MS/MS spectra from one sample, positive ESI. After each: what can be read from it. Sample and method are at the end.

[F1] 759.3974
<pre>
55.0547 | 76 C4H7+;
56.0499 | 139 C3H6N+;
60.0448 | 65 C2H6NO+;
69.0701 | 60 C5H9+;
70.0655 | 532 C4H8N+;
72.0811 | 558 C4H10N+;
74.0606 | 103 C3H8NO+;
84.0445 | 370 C4H6NO+;
84.0809 | 529 C5H10N+;
86.0965 | 999 C5H12N+;
87.0554 | 83 C3H7N2O+;
88.0394 | 53 C3H6NO2+;
101.0709 | 101 C4H9N2O+;
102.0550 | 117 C4H8NO2+;
104.0530 | 85;
110.0714 | 289 C5H8N3+;
120.0809 | 402 C8H10N+;
129.1024 | 448;
136.0758 | 234 C8H10NO+;
159.0918 | 58 C10H11N2+
</pre>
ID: Tentative composition C31H55N10O12+. This spectrum alone may not be enough to confirm it. (p = 0.53). Retention 261 s.

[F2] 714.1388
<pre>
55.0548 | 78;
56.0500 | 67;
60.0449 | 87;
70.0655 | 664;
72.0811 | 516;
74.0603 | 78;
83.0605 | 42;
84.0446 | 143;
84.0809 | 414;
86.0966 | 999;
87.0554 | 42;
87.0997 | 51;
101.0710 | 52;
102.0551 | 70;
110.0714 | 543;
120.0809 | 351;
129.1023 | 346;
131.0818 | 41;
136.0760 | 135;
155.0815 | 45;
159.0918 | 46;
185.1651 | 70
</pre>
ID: Small ions: 136.0760 C8H10NO+, 120.0809 C8H10N+, 110.0714 C5H8N3+, 102.0551 C4H8NO2+, 101.0710 C4H9N2O+, 86.0966 C5H12N+, 84.0809 C5H10N+, 84.0446 C4H6NO+, 74.0603 C3H8NO+, 72.0811 C4H10N+, 70.0655 C4H8N+, 60.0449 C2H6NO+, 56.0500 C3H6N+, 55.0548 C4H7+. Retention 267 s.

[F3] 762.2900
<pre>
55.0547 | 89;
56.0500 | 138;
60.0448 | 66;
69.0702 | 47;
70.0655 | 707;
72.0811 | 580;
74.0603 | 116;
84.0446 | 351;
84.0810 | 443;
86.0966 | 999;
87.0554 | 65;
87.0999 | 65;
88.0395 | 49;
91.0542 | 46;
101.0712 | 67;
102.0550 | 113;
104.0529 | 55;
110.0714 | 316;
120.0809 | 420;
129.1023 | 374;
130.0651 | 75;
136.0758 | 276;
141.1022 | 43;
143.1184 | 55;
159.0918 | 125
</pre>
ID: Small ions: 159.0918 C10H11N2+, 143.1184 C7H15N2O+, 136.0758 C8H10NO+, 130.0651 C9H8N+, 120.0809 C8H10N+, 110.0714 C5H8N3+, 102.0550 C4H8NO2+, 101.0712 C4H9N2O+, 87.0554 C3H7N2O+, 86.0966 C5H12N+, 84.0810 C5H10N+, 84.0446 C4H6NO+, 74.0603 C3H8NO+, 72.0811 C4H10N+, 70.0655 C4H8N+, 60.0448 C2H6NO+, 56.0500 C3H6N+, 55.0547 C4H7+. Retention 286 s.

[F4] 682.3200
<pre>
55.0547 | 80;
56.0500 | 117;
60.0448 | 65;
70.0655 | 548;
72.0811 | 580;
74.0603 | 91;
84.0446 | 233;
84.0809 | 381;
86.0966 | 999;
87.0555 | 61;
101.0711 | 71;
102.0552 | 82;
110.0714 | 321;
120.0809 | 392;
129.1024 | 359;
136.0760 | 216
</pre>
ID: Small ions: 136.0760 C8H10NO+, 120.0809 C8H10N+, 110.0714 C5H8N3+, 102.0552 C4H8NO2+, 101.0711 C4H9N2O+, 87.0555 C3H7N2O+, 86.0966 C5H12N+, 84.0809 C5H10N+, 84.0446 C4H6NO+, 74.0603 C3H8NO+, 72.0811 C4H10N+, 70.0655 C4H8N+, 60.0448 C2H6NO+, 56.0500 C3H6N+, 55.0547 C4H7+. Retention 289 s.

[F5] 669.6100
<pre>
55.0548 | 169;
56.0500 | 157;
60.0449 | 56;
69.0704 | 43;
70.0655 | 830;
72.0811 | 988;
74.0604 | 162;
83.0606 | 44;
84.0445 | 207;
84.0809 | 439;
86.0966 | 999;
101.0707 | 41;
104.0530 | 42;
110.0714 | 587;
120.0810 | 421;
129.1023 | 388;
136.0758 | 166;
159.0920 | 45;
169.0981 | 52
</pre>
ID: Small ions: 136.0758 C8H10NO+, 120.0810 C8H10N+, 110.0714 C5H8N3+, 86.0966 C5H12N+, 84.0809 C5H10N+, 84.0445 C4H6NO+, 74.0604 C3H8NO+, 72.0811 C4H10N+, 70.0655 C4H8N+, 60.0449 C2H6NO+, 56.0500 C3H6N+, 55.0548 C4H7+. Retention 296 s.

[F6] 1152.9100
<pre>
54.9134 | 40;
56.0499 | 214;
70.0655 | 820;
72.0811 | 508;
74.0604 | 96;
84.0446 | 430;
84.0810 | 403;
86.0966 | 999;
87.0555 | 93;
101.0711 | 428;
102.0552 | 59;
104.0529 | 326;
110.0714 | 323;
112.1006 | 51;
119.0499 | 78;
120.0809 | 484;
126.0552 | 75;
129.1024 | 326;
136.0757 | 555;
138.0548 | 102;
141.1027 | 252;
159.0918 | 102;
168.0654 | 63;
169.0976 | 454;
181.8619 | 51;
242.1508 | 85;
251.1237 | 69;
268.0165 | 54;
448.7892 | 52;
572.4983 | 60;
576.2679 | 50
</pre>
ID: Small ions: 169.0976 C8H13N2O2+, 159.0918 C10H11N2+, 141.1027 C7H13N2O+, 136.0757 C8H10NO+, 126.0552 C6H8NO2+, 120.0809 C8H10N+, 110.0714 C5H8N3+, 102.0552 C4H8NO2+, 101.0711 C4H9N2O+, 87.0555 C3H7N2O+, 86.0966 C5H12N+, 84.0810 C5H10N+, 84.0446 C4H6NO+, 74.0604 C3H8NO+, 72.0811 C4H10N+, 70.0655 C4H8N+, 56.0499 C3H6N+. Retention 316 s.

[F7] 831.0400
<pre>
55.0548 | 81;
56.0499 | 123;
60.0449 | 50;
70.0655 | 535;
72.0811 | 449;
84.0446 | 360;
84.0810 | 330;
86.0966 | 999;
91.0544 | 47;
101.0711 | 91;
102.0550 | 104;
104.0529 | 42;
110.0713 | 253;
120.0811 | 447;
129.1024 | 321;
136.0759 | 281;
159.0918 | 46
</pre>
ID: Small ions: 136.0759 C8H10NO+, 120.0811 C8H10N+, 110.0713 C5H8N3+, 102.0550 C4H8NO2+, 101.0711 C4H9N2O+, 86.0966 C5H12N+, 84.0810 C5H10N+, 84.0446 C4H6NO+, 72.0811 C4H10N+, 70.0655 C4H8N+, 56.0499 C3H6N+, 55.0548 C4H7+. Retention 340 s.

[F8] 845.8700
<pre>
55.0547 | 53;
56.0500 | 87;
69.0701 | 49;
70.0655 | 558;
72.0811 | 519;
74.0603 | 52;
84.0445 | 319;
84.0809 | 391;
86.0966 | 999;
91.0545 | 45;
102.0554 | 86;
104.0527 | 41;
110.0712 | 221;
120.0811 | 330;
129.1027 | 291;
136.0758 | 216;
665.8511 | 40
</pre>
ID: Small ions: 136.0758 C8H10NO+, 120.0811 C8H10N+, 110.0712 C5H8N3+, 102.0554 C4H8NO2+, 86.0966 C5H12N+, 84.0809 C5H10N+, 84.0445 C4H6NO+, 74.0603 C3H8NO+, 72.0811 C4H10N+, 70.0655 C4H8N+, 56.0500 C3H6N+, 55.0547 C4H7+. Retention 349 s.

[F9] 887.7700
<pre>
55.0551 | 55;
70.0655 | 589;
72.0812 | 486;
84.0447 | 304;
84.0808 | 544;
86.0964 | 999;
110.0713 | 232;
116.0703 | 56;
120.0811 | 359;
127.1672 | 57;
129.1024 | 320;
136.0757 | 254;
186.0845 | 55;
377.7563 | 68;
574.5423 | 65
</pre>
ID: Small ions: 136.0757 C8H10NO+, 120.0811 C8H10N+, 116.0703 C5H10NO2+, 110.0713 C5H8N3+, 86.0964 C5H12N+, 84.0808 C5H10N+, 84.0447 C4H6NO+, 72.0812 C4H10N+, 70.0655 C4H8N+. Retention 365 s.

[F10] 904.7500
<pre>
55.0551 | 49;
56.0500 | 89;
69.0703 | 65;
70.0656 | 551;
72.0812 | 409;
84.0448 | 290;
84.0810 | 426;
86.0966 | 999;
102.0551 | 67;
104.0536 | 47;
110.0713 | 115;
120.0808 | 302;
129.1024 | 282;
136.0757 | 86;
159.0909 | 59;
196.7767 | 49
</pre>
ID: Small ions: 120.0808 C8H10N+, 110.0713 C5H8N3+, 102.0551 C4H8NO2+, 86.0966 C5H12N+, 84.0810 C5H10N+, 84.0448 C4H6NO+, 72.0812 C4H10N+, 70.0656 C4H8N+, 69.0703 C5H9+, 56.0500 C3H6N+. Retention 375 s.

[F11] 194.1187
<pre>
58.0657 | 202 C3H8N+ (C8H8O2 lost);
130.9673 | 33;
135.0442 | 684 C8H7O2+ (C3H9N lost);
148.9774 | 104;
188.9252 | 37;
194.1178 | 999 C11H16NO2+ (precursor)
</pre>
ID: [M]+ of C11H16NO2; best candidate, uncertain: (4-carboxyphenyl)methyl-trimethylazanium, C[N+](C)(C)Cc1ccc(C(=O)O)cc1. (p = 0.57). Retention 396 s.
Possible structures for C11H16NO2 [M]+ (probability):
(4-carboxyphenyl)methyl-trimethylazanium, C[N+](C)(C)Cc1ccc(C(=O)O)cc1: 57%
(3-carboxyphenyl)methyl-trimethylazanium, C[N+](C)(C)Cc1cccc(C(=O)O)c1: 6%
not listed: 37%

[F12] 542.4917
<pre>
250.2531 | 124 C17H32N+;
262.2531 | 999 C18H32N+;
263.2568 | 105;
280.2627 | 74 C18H34NO+
</pre>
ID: Tentatively the lipid Cer 36:4;O2 (C36H65NO3, [M+H-H2O]+). (p = 0.60). Retention 576 s.

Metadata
Organism: Mus musculus
MS platform: Q Exactive
This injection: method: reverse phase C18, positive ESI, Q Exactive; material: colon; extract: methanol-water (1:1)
Project: ABX 3D Mouse Plates 1-16
